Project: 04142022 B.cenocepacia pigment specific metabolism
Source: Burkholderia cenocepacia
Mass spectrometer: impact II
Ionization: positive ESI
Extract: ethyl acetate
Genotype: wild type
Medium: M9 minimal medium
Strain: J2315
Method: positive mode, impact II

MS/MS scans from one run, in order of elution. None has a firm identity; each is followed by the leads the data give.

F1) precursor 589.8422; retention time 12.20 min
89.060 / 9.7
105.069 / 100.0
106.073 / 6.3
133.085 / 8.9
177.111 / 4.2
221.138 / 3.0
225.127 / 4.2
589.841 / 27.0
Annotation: Fragments with one fitting formula: 105.069 C8H9+, 89.060 C4H9O2+.

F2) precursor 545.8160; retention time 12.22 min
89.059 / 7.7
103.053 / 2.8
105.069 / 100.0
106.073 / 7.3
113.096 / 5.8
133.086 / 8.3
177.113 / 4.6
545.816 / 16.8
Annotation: Fragments with one fitting formula: 105.069 C8H9+, 89.059 C4H9O2+.

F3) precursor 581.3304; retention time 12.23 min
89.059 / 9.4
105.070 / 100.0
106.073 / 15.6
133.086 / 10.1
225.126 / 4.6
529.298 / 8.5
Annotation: Fragments with one fitting formula: 105.070 C8H9+, 89.059 C4H9O2+.

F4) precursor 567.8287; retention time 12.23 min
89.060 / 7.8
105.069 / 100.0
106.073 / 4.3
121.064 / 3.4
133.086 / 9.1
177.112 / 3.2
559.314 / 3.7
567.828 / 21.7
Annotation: Fragments with one fitting formula: 105.069 C8H9+, 89.060 C4H9O2+.

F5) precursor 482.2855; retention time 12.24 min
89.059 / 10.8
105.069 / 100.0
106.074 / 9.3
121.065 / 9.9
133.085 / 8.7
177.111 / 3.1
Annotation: Fragments with one fitting formula: 105.069 C8H9+, 89.059 C4H9O2+. Tentative formulas, best first: C24H40N3O7+ (100% of fragment height).

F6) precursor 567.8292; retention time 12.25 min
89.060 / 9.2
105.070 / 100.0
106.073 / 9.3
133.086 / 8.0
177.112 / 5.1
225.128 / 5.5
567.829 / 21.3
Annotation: Fragments with one fitting formula: 105.070 C8H9+, 89.060 C4H9O2+.

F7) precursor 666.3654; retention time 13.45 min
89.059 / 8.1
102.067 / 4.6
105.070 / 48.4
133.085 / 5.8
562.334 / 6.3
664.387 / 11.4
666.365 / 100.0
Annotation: Fragments with one fitting formula: 105.070 C8H9+, 89.059 C4H9O2+.

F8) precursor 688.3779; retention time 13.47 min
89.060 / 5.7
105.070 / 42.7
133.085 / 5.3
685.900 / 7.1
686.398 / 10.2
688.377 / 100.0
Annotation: Fragments with one fitting formula: 105.070 C8H9+, 89.060 C4H9O2+.

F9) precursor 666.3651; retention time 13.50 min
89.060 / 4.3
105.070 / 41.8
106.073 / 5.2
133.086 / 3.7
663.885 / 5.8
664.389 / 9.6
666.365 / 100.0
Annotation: Fragments with one fitting formula: 105.070 C8H9+, 89.060 C4H9O2+.

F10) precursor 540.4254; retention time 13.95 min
81.070 / 11.2 C6H9+
84.081 / 5.1 C5H10N+
95.085 / 3.5 C7H11+
102.091 / 35.4 C5H12NO+
103.094 / 2.2
123.117 / 32.1 C9H15+
124.120 / 2.7
128.107 / 3.2 C7H14NO+
283.263 / 60.5 C18H35O2+
284.266 / 10.7
340.321 / 61.5 C21H42NO2+
341.324 / 13.7
366.338 / 3.4 C23H44NO2+
540.425 / 100.0 precursor
Annotation: Likely formula C31H57NO6 ([M+H]+, ion C31H58NO6+). Likely class: Fatty Acyls.
Possible structures for C31H57NO6 [M+H]+ (probability): CCCCCCCCCCCCCCCC(=O)OCCN1C(C)(C)CC(OC(=O)CCC(=O)O)CC1(C)C (in silico): 0.23; not listed: 0.77

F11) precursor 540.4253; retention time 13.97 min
81.070 / 18.4 C6H9+
84.081 / 9.9 C5H10N+
95.085 / 4.9 C7H11+
102.091 / 60.0 C5H12NO+
103.095 / 3.4
123.117 / 47.6 C9H15+
124.121 / 4.2
128.107 / 5.0 C7H14NO+
283.263 / 95.6 C18H35O2+
284.267 / 17.1
340.321 / 95.6 C21H42NO2+
341.325 / 19.9
366.337 / 5.2 C23H44NO2+
540.426 / 100.0 precursor
Annotation: Likely formula C31H57NO6 ([M+H]+, ion C31H58NO6+).
Possible structures for C31H57NO6 [M+H]+ (probability): CCCCCCCCCCCCCCCC(=O)OCCN1C(C)(C)CC(OC(=O)CCC(=O)O)CC1(C)C (in silico): 0.23; not listed: 0.77

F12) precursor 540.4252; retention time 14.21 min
81.070 / 17.7 C6H9+
84.081 / 7.9 C5H10N+
95.085 / 5.0 C7H11+
102.091 / 60.4 C5H12NO+
103.095 / 3.1
123.117 / 47.1 C9H15+
124.120 / 4.1
128.107 / 4.3 C7H14NO+
283.263 / 98.8 C18H35O2+
284.266 / 16.8
340.321 / 94.8 C21H42NO2+
341.324 / 20.5
366.337 / 5.5 C23H44NO2+
540.424 / 100.0 precursor
Annotation: Likely formula C31H57NO6 ([M+H]+, ion C31H58NO6+). Likely class: Fatty Acyls.
Possible structures for C31H57NO6 [M+H]+ (probability): CCCCCCCCCCCCCCCC(=O)OCCN1C(C)(C)CC(OC(=O)CCC(=O)O)CC1(C)C (in silico): 0.23; not listed: 0.77

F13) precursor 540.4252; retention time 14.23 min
81.070 / 16.6 C6H9+
84.080 / 9.3 C5H10N+
95.085 / 4.4 C7H11+
102.091 / 55.9 C5H12NO+
103.094 / 2.8
123.117 / 47.9 C9H15+
124.120 / 3.7
128.107 / 4.6 C7H14NO+
283.263 / 89.4 C18H35O2+
284.266 / 15.9
340.321 / 89.2 C21H42NO2+
341.324 / 18.8
366.336 / 4.9 C23H44NO2+
540.424 / 100.0 precursor
Annotation: Likely formula C31H57NO6 ([M+H]+, ion C31H58NO6+).
Possible structures for C31H57NO6 [M+H]+ (probability): CCCCCCCCCCCCCCCC(=O)OCCN1C(C)(C)CC(OC(=O)CCC(=O)O)CC1(C)C (in silico): 0.23; not listed: 0.77

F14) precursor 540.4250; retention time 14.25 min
81.070 / 18.8 C6H9+
84.081 / 9.4 C5H10N+
95.085 / 5.7 C7H11+
102.091 / 62.6 C5H12NO+
103.094 / 3.2
123.117 / 48.2 C9H15+
124.120 / 4.4
128.106 / 4.2 C7H14NO+
283.263 / 95.1 C18H35O2+
284.266 / 17.5
340.321 / 92.8 C21H42NO2+
341.324 / 20.1
366.337 / 5.3 C23H44NO2+
540.425 / 100.0 precursor
Annotation: Likely formula C31H57NO6 ([M+H]+, ion C31H58NO6+). Likely class: Fatty Acyls.
Possible structures for C31H57NO6 [M+H]+ (probability): CCCCCCCCCCCCCCCC(=O)OCCN1C(C)(C)CC(OC(=O)CCC(=O)O)CC1(C)C (in silico): 0.23; not listed: 0.77

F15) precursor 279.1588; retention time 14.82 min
81.070 / 27.2 C6H9+
83.086 / 56.9 C6H11+
93.070 / 27.0 C7H9+
95.086 / 28.0 C7H11+
97.065 / 27.0 C6H9O+
97.101 / 43.0 C7H13+
100.076 / 26.2
107.085 / 25.4 C8H11+
109.101 / 27.4 C8H13+
111.117 / 27.7 C8H15+
135.117 / 28.1 C10H15+
149.023 / 100.0 C8H5O3+
247.243 / 67.9
265.254 / 90.1
Annotation: Likely formula C16H22O4 ([M+H]+, ion C16H23O4+). Likely class: Benzene and substituted derivatives.
Possible structures for C16H22O4 [M+H]+ (probability): Dibutyl phthalate, CCCCOC(=O)c1ccccc1C(=O)OCCCC: 0.13; Diisobutyl phthalate, CC(C)COC(=O)c1ccccc1C(=O)OCC(C)C: 0.09; not listed: 0.78

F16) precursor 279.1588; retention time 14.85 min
69.070 / 16.0 C5H9+
81.070 / 19.6 C6H9+
83.085 / 40.9 C6H11+
93.070 / 18.9 C7H9+
95.086 / 26.8 C7H11+
97.064 / 16.6 C6H9O+
97.101 / 33.5 C7H13+
100.076 / 17.2
107.085 / 16.4 C8H11+
111.081 / 19.3 C7H11O+
114.091 / 27.1
149.023 / 100.0 C8H5O3+
247.242 / 51.4
265.253 / 60.0
Annotation: Likely formula C16H22O4 ([M+H]+, ion C16H23O4+).

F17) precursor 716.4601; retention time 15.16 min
89.060 / 7.1 C4H9O2+
133.087 / 7.0 C6H13O3+
177.112 / 3.0 C8H17O4+
713.978 / 8.9
714.483 / 7.9
716.457 / 100.0 precursor
Annotation: Ion formula probably C34H70NO12S+.
Possible structures for C34H66O12S [M+NH4]+ (probability): CCCCCCCCC=CCCCCCCCCOCCOCCOCCOCCOCCOCCOCCOC(=O)CS(=O)(=O)O: 0.20; not listed: 0.80

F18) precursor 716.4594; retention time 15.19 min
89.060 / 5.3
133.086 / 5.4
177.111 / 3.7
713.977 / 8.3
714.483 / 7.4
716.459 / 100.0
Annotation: Ion formula probably C34H70NO12S+.

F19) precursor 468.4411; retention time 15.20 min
81.070 / 3.7 C6H9+
84.080 / 3.1 C5H10N+
85.065 / 7.8 C5H9O+
102.091 / 23.9 C5H12NO+
123.117 / 4.4 C9H15+
311.295 / 48.7 C20H39O2+
312.298 / 10.4
328.321 / 2.5 C20H42NO2+
368.352 / 30.6 C23H46NO2+
369.356 / 6.2
468.440 / 100.0 precursor
Annotation: Tentatively CCCCCCCCCCCCCCCCCC(=O)OCCN1C(C)(C)CC(O)CC1(C)C or a related isomer (C29H57NO3, [M+H]+). Likely class: Fatty Acyls.
Possible structures for C29H57NO3 [M+H]+ (probability): CCCCCCCCCCCCCCCCCC(=O)OCCN1C(C)(C)CC(O)CC1(C)C: 0.36; not listed: 0.64

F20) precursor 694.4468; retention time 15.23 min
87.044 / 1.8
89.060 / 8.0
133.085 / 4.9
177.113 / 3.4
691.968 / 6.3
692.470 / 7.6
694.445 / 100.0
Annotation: Fragments with one fitting formula: 89.060 C4H9O2+, 87.044 C4H7O2+.

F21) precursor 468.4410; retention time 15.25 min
81.070 / 5.3 C6H9+
84.081 / 6.9 C5H10N+
85.065 / 12.8 C5H9O+
95.086 / 2.7
102.091 / 46.1 C5H12NO+
103.095 / 2.3
123.116 / 6.9 C9H15+
128.107 / 3.1 C7H14NO+
311.295 / 69.4 C20H39O2+
312.298 / 13.5
328.321 / 3.2 C20H42NO2+
368.352 / 37.5 C23H46NO2+
369.355 / 8.0
468.440 / 100.0 precursor
Annotation: Tentatively CCCCCCCCCCCCCCCCCC(=O)OCCN1C(C)(C)CC(O)CC1(C)C or a related isomer (C29H57NO3, [M+H]+).
Possible structures for C29H57NO3 [M+H]+ (probability): CCCCCCCCCCCCCCCCCC(=O)OCCN1C(C)(C)CC(O)CC1(C)C: 0.36; not listed: 0.64

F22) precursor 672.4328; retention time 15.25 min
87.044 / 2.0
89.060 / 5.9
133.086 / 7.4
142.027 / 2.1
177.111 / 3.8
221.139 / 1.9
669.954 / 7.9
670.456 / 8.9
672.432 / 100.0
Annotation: Fragments with one fitting formula: 89.060 C4H9O2+, 87.044 C4H7O2+.

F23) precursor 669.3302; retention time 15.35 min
83.049 / 27.6 C5H7O+
142.026 / 13.3
181.026 / 70.8 C5H10O5P+
189.032 / 15.3 C7H10O4P+
227.047 / 15.0
245.094 / 13.4 C11H18O4P+
283.109 / 17.0
313.120 / 37.9
314.123 / 6.4
369.182 / 44.9 C19H30O5P+
370.186 / 12.3
557.206 / 8.2 C26H39O9P2+
613.267 / 6.8 C30H47O9P2+
669.329 / 100.0 precursor
Annotation: Ion formula probably C34H55O9P2+.

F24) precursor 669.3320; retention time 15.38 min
83.049 / 38.8 C5H7O+
142.026 / 14.6
181.026 / 100.0 C5H10O5P+
189.031 / 23.0 C7H10O4P+
227.046 / 19.0 C10H12O4P+
241.062 / 8.9
245.094 / 19.6 C11H18O4P+
283.110 / 24.8
313.120 / 51.4
314.123 / 9.0
369.183 / 71.1 C19H30O5P+
370.187 / 13.1
557.206 / 9.6 C26H39O9P2+
669.330 / 95.3 precursor
Annotation: Ion formula probably C34H55O9P2+.

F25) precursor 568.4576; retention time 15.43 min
81.070 / 16.3 C6H9+
84.081 / 8.5 C5H10N+
95.085 / 4.9 C7H11+
102.091 / 52.9 C5H12NO+
103.095 / 2.9
123.117 / 48.5 C9H15+
124.120 / 4.3
128.107 / 3.7 C7H14NO+
311.295 / 77.3 C20H39O2+
312.298 / 15.1
368.353 / 91.3 C23H46NO2+
369.356 / 21.4
394.368 / 5.0 C25H48NO2+
568.456 / 100.0 precursor
Annotation: Likely formula C33H61NO6 ([M+H]+, ion C33H62NO6+).
Possible structures for C33H61NO6 [M+H]+ (probability): CCCCCCCCCCCCCCCCCC(=O)OCCN1C(C)(C)CC(OC(=O)CCC(=O)O)CC1(C)C (in silico): 0.22; not listed: 0.78

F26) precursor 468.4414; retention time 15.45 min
81.070 / 6.3 C6H9+
84.081 / 5.5 C5H10N+
85.065 / 12.0 C5H9O+
95.086 / 1.9
102.091 / 43.6 C5H12NO+
103.095 / 2.4
123.117 / 8.1 C9H15+
128.107 / 3.2 C7H14NO+
311.295 / 67.5 C20H39O2+
312.298 / 12.9
328.322 / 2.1
368.353 / 31.0 C23H46NO2+
369.357 / 6.9
468.440 / 100.0 precursor
Annotation: Tentatively CCCCCCCCCCCCCCCCCC(=O)OCCN1C(C)(C)CC(O)CC1(C)C or a related isomer (C29H57NO3, [M+H]+).
Possible structures for C29H57NO3 [M+H]+ (probability): CCCCCCCCCCCCCCCCCC(=O)OCCN1C(C)(C)CC(O)CC1(C)C: 0.35; not listed: 0.65

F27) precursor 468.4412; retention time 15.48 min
81.070 / 5.0 C6H9+
84.081 / 7.7 C5H10N+
85.065 / 13.4 C5H9O+
85.102 / 2.2
95.085 / 2.7
102.091 / 44.8 C5H12NO+
123.117 / 8.6 C9H15+
128.107 / 3.3 C7H14NO+
311.294 / 66.7 C20H39O2+
312.298 / 13.6
328.322 / 2.8 C20H42NO2+
368.352 / 37.3 C23H46NO2+
369.356 / 8.9
468.440 / 100.0 precursor
Annotation: Tentatively CCCCCCCCCCCCCCCCCC(=O)OCCN1C(C)(C)CC(O)CC1(C)C or a related isomer (C29H57NO3, [M+H]+). Likely class: Fatty Acyls.
Possible structures for C29H57NO3 [M+H]+ (probability): CCCCCCCCCCCCCCCCCC(=O)OCCN1C(C)(C)CC(O)CC1(C)C: 0.36; not listed: 0.64

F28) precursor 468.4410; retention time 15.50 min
81.070 / 4.7 C6H9+
84.080 / 7.2 C5H10N+
85.065 / 13.0 C5H9O+
95.085 / 2.9 C7H11+
102.091 / 44.2 C5H12NO+
103.095 / 2.4
123.117 / 7.3 C9H15+
128.107 / 3.0 C7H14NO+
311.294 / 59.9 C20H39O2+
312.298 / 11.6
328.323 / 2.6 C20H42NO2+
368.353 / 37.9 C23H46NO2+
369.357 / 7.5
468.440 / 100.0 precursor
Annotation: Tentatively CCCCCCCCCCCCCCCCCC(=O)OCCN1C(C)(C)CC(O)CC1(C)C or a related isomer (C29H57NO3, [M+H]+). Likely class: Fatty Acyls.
Possible structures for C29H57NO3 [M+H]+ (probability): CCCCCCCCCCCCCCCCCC(=O)OCCN1C(C)(C)CC(O)CC1(C)C: 0.36; not listed: 0.64

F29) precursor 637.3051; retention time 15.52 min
83.049 / 7.6 C5H7O+
147.117 / 28.2 C11H15+
239.046 / 13.8 C11H12O4P+
295.110 / 5.8
337.024 / 88.3
338.027 / 8.7
393.087 / 62.1 C15H23O8P2+
394.090 / 10.6
469.116 / 10.1 C21H27O8P2+
525.181 / 18.5 C25H35O8P2+
526.184 / 5.7
581.241 / 30.8 C29H43O8P2+
582.244 / 10.9
637.303 / 100.0 precursor
Annotation: Ion formula probably C33H51O8P2+.
